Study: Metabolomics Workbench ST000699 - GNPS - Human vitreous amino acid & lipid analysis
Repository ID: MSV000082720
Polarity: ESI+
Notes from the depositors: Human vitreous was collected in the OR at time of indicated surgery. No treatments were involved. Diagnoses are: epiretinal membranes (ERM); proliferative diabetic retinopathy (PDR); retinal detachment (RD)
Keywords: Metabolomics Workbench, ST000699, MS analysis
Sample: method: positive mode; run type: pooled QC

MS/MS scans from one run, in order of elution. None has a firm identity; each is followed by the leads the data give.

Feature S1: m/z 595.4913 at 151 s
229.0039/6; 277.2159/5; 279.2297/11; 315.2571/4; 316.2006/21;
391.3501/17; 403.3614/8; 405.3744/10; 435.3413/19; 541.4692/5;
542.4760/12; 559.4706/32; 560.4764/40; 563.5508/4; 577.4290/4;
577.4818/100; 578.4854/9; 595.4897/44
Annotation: Ion C36H67O6+, likely [M+H]+ of C36H66O6; structure open. A better scan would help confirm this. (p = 0.76).
Candidates for C36H66O6 [M+H]+, with the chance of each: CCCCCCC(O)CC=CCCCCCCC(C(=O)O)C(=CCC(O)CCCCCC)CCCCCCCC(=O)O (0.15) | CCCCCCC(O)CC=CCCCCCCC(C(=O)O)C(=CCCCCCCCCO)CCCCCCCC(=O)O (0.06) | not listed (0.79)
Annotated peaks: 595.4897 C36H67O6+ precursor | 577.4818 C36H65O5+ (H2O lost) | 559.4706 C36H63O4+ (2 H2O lost) | 405.3744 C27H49O2+ | 277.2159 C18H29O2+

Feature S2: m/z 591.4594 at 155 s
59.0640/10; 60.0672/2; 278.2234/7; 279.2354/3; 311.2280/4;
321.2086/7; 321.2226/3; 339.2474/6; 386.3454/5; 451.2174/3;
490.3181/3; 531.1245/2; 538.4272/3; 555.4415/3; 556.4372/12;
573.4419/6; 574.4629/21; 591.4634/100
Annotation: Mass differences fit 2 H2O to 555.4415. Formula: undetermined. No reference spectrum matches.

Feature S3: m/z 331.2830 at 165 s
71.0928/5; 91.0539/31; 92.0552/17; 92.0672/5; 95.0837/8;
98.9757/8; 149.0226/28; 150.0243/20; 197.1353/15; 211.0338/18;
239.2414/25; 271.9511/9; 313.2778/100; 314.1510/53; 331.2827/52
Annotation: Composition C19H39O4+; not identified further.

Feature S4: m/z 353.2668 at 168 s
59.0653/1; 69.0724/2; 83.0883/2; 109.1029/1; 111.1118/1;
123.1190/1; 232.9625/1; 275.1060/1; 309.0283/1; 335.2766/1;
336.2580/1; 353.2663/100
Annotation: Composition C19H38NaO4+; not identified further. This ion alone may not settle the call.

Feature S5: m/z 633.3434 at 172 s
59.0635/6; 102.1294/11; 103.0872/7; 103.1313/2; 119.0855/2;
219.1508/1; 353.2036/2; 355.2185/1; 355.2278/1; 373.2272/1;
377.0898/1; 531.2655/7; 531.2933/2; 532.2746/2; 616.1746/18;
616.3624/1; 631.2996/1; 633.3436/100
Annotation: Low-mass fragments fit 119.0855 C9H11+, 103.0872 C4H11N2O+. Formula: undetermined. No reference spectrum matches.

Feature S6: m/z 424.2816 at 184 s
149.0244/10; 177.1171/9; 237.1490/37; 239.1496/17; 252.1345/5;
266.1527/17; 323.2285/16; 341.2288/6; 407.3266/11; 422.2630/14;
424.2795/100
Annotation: Candidate ion formulas, none certain: C20H43NO6P+ 0.34. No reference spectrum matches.

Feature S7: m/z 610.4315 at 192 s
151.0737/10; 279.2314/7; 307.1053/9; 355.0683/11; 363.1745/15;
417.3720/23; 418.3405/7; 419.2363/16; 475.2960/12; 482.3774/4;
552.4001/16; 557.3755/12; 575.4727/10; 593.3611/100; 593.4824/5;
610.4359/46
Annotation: Ion C34H60NO8+, likely [M+NH4]+ of C34H56O8; structure open. Some main peaks are unassigned, so the spectrum may be mixed.

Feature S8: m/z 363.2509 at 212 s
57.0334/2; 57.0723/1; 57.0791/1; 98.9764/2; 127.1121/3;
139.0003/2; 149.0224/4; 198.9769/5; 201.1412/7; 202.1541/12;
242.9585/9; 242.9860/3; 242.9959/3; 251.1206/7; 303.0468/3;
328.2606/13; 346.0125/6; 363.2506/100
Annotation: Composition C20H36NaO4+; not identified further. This ion alone may not settle the call.

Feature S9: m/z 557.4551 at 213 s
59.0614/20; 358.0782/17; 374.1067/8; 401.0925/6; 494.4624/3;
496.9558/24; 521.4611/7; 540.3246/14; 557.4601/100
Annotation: Best ion formula, uncertain: C36H61O4+. This ion alone may not settle the call.

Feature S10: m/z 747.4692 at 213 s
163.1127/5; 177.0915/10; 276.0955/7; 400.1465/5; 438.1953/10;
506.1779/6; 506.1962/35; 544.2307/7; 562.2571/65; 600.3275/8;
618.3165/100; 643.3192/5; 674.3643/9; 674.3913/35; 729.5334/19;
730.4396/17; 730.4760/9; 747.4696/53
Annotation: Low-mass fragments fit 163.1127 C11H15O+. Candidate ion formulas, none certain: C43H63N4O7+ 0.16. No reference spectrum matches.

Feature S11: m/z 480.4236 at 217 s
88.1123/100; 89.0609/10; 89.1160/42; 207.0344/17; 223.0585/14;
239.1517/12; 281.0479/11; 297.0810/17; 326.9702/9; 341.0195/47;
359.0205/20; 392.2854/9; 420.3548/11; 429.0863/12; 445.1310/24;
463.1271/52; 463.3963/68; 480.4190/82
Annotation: Mass differences fit NH3 to 463.3963. Low-mass fragments fit 89.0609 C4H9O2+, 88.1123 C5H14N+. Formula: undetermined. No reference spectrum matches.

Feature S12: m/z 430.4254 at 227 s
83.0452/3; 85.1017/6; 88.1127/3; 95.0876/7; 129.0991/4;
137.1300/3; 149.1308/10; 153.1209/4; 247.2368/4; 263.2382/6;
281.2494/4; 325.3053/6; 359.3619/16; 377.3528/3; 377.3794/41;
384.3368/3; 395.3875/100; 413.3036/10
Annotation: Mass differences fit H2O + NH3 to 395.3875. Low-mass fragments fit 85.1017 C6H13+. Candidate ion formulas, none certain: C26H56NO3+ 0.40. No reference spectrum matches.

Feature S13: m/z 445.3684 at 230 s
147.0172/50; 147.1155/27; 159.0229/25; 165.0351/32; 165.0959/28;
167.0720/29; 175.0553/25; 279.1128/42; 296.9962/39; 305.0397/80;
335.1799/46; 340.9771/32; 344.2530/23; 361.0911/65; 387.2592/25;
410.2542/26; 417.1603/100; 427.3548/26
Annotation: Best ion formula, uncertain: C29H49O3+.

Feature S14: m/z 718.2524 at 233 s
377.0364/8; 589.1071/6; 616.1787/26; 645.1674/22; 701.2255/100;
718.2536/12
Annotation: Mass differences fit NH3 to 701.2255. Candidate ion formulas, none certain: C31H44NO18+ 0.41. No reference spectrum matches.

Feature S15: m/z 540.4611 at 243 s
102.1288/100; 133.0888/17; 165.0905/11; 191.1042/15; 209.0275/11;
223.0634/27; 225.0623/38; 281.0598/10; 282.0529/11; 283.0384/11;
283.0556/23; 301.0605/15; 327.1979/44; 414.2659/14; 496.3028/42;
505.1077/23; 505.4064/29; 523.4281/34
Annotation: Low-mass fragments fit 102.1288 C6H16N+. Formula: undetermined. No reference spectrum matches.
